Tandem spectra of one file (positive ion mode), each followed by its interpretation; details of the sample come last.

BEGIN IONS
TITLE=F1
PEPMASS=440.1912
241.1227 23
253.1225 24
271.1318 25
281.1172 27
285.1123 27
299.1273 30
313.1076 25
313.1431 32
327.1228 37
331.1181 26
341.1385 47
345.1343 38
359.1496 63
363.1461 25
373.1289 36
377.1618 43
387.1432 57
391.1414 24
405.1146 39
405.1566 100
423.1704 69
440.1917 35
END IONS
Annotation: Ion C21H30NO9+, likely [M+NH4]+ of C21H26O9; structure open. Observed at 5.0 min.
Peak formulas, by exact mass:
  241.1227 C16H17O2+ (C5H13NO7 lost)
  281.1172 C18H17O3+ (C3H13NO6 lost)
  299.1273 C18H19O4+ (C3H11NO5 lost)
  313.1076 C18H17O5+ (C3H13NO4 lost)
  313.1431 C19H21O4+ (C2H9NO5 lost)
  327.1228 C19H19O5+ (C2H11NO4 lost)
  331.1181 C18H19O6+ (C3H11NO3 lost)
  341.1385 C20H21O5+ (CH9NO4 lost)
  345.1343 C19H21O6+ (C2H9NO3 lost)
  359.1496 C20H23O6+ (CH7NO3 lost)
  373.1289 C20H21O7+ (CH9NO2 lost)
  387.1432 C21H23O7+ (2 H2O + NH3 lost)
  440.1917 C21H30NO9+ precursor

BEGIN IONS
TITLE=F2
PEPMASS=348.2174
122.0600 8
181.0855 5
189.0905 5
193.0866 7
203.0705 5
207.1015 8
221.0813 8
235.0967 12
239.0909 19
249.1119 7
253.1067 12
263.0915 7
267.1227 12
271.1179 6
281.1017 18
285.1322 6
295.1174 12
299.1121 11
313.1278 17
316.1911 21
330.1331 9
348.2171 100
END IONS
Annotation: Best ion formula, uncertain: C20H30NO4+. Observed at 4.9 min.

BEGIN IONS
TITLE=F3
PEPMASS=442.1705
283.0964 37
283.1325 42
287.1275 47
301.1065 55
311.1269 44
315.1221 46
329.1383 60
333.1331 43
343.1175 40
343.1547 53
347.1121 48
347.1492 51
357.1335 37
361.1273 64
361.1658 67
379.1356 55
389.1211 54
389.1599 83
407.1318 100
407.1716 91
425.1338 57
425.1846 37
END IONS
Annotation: Ion C20H28NO10+, likely [M+NH4]+ of C20H24O10; structure open. Observed at 5.1 min.
Peak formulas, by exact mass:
  283.0964 C17H15O4+ (C3H13NO6 lost)
  283.1325 C18H19O3+ (C2H9NO7 lost)
  287.1275 C17H19O4+ (C3H9NO6 lost)
  301.1065 C17H17O5+ (C3H11NO5 lost)
  311.1269 C19H19O4+ (CH9NO6 lost)
  315.1221 C18H19O5+ (C2H9NO5 lost)
  329.1383 C19H21O5+ (CH7NO5 lost)
  333.1331 C18H21O6+ (C2H7NO4 lost)
  343.1175 C19H19O6+ (CH9NO4 lost)
  347.1121 C18H19O7+ (C2H9NO3 lost)
  347.1492 C19H23O6+ (CH5NO4 lost)
  361.1273 C19H21O7+ (CH7NO3 lost)

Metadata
Source given for the study: environmental samples
Acquired on: Q Exactive
Sample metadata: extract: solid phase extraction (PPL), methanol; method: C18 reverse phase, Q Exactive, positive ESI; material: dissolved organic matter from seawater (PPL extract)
Project: Lab ETNP 2017 and 2018
